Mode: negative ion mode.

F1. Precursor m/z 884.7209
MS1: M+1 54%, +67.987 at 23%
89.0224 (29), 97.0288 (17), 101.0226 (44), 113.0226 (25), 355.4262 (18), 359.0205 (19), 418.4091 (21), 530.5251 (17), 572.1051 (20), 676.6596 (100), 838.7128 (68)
The ion is C51H98NO10-. tR 13.3 min. Collision energy 25.

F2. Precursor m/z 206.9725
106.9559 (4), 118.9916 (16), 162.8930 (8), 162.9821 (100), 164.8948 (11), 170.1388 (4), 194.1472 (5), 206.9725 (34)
Likely inorganic or metal-containing ion. tR 13.3 min. Collision energy 25.

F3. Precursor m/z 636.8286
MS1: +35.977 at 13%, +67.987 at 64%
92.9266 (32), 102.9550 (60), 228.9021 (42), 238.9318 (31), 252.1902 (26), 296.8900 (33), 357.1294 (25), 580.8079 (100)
Likely inorganic or metal-containing ion. tR 13.3 min. Collision energy 25.

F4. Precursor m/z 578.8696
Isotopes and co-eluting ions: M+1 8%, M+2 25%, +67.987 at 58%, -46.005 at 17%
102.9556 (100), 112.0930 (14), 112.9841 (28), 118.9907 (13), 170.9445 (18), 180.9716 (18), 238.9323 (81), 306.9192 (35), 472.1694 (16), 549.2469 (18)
Likely inorganic or metal-containing ion. tR 13.4 min. Collision energy 25.

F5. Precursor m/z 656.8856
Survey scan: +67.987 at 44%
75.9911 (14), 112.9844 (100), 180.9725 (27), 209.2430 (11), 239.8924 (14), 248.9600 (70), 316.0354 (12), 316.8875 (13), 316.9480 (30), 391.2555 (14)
Likely inorganic or metal-containing ion. tR 13.4 min. Collision energy 25.

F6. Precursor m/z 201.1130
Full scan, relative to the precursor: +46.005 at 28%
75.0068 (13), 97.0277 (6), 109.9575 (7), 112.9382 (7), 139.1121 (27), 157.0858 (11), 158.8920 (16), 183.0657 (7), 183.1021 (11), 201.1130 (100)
Tentative composition C10H17O4-. tR 13.5 min. Collision energy 25.

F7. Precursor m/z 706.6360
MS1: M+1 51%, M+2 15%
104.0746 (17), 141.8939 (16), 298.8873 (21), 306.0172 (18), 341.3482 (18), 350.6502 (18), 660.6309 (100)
Tentative composition C44H84NO5-. tR 13.5 min. Collision energy 25.

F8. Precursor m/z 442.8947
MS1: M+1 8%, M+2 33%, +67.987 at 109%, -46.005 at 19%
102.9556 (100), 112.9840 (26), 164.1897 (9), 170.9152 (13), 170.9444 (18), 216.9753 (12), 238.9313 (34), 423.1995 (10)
Likely inorganic or metal-containing ion. tR 13.5 min. Collision energy 25.

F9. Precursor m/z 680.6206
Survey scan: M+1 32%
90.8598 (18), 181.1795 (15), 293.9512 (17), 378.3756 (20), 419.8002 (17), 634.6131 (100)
Tentative composition C42H82NO5-. Likely class: Sphingolipids. tR 13.5 min. Collision energy 25.
Peak assignments: 634.6131 = C41H80NO3- loss of CH2O2

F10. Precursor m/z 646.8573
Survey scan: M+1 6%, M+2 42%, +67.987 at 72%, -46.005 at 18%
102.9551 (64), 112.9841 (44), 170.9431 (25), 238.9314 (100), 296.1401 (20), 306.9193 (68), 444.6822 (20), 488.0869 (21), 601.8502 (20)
Likely inorganic or metal-containing ion. tR 13.5 min. Collision energy 25.

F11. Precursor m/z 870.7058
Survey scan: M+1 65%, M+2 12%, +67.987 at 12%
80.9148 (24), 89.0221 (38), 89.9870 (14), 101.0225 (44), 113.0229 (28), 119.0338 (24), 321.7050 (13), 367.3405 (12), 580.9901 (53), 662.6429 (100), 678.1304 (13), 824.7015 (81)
Tentative composition C50H96NO10-. This scan alone may not settle the call. Much of the strong signal is not assigned to this ion. tR 13.5 min. Collision energy 25.

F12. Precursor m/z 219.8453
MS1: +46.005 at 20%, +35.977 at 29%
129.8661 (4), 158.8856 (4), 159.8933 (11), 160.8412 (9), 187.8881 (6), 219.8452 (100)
Likely inorganic or metal-containing ion. tR 13.6 min. Collision energy 25.

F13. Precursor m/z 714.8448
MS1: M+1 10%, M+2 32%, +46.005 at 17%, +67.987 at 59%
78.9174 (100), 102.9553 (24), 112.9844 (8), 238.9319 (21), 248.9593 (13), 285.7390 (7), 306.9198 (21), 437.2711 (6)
Reads as salt cluster ion (C10H10O20ClNa10-). This scan alone may not settle the call. tR 13.6 min. Collision energy 25.

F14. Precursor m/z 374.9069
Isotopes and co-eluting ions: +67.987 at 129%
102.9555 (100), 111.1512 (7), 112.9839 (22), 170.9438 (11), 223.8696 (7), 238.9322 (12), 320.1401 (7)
Reads as salt cluster ion (C5H5O10ClNa5-). tR 13.6 min. Collision energy 25.

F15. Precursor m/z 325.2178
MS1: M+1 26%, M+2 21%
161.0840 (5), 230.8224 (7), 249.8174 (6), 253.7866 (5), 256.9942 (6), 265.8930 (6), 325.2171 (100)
Tentative composition C22H29O2-. This scan alone may not settle the call. tR 13.6 min. Collision energy 25.

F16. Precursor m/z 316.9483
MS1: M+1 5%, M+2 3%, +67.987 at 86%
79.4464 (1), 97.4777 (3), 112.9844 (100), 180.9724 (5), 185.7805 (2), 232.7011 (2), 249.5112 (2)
Likely inorganic or metal-containing ion. This scan alone may not settle the call. tR 13.6 min. Collision energy 25.

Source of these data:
Sample origin: Homo sapiens
Acquired on: Thermo Q Exactive Orbitrap
Sample metadata: blank injection
This injection: genotype: control shRNA (shNC); medium: DMEM with 10% fetal bovine serum; material: renal cancer cells; extract: methanol-chloroform lipid extraction; strain: RCC4; method: negative ion mode
Project: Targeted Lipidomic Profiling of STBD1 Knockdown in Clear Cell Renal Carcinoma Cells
